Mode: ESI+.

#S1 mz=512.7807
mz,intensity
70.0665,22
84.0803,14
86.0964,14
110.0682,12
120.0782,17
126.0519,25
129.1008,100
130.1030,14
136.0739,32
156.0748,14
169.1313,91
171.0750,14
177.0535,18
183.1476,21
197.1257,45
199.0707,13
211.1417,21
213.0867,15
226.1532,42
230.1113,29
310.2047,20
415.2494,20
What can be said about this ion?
Small ions: 86.0964 C5H12N+, 84.0803 C5H10N+. Observed at 2.9 min.

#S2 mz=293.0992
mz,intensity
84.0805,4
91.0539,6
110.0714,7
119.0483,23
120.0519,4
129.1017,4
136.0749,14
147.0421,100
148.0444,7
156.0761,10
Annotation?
Losses from the precursor: C6H10O4 to 147.0421. Ranked ion formulas (unconfirmed): C11H13N6O4+, score 0.61. The first would be C11H12N6O4 as [M+H]+. Under C11H13N6O4+: peaks explained: 156.0761 C6H10N3O2+, 136.0749 C8H10NO+, 110.0714 C5H8N3+, 91.0539 C7H7+, 84.0805 C5H10N+. Observed at 2.9 min.

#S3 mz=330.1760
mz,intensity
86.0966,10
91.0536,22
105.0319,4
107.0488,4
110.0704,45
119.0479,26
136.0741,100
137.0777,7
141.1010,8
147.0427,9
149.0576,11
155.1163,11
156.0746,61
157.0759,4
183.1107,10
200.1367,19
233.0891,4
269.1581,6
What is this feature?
Small ions: 91.0536 C7H7+, 86.0966 C5H12N+. Often a marker: 91.0536 (benzyl or tropylium); isomers are possible. Observed at 2.9 min.

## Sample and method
Species: Solanum tuberosum
MS platform: maXis
Preparation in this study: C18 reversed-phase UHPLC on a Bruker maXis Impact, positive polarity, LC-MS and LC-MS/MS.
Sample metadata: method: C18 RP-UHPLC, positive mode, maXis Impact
Dataset: Food potato 2018
Tags: Food, potato
MassIVE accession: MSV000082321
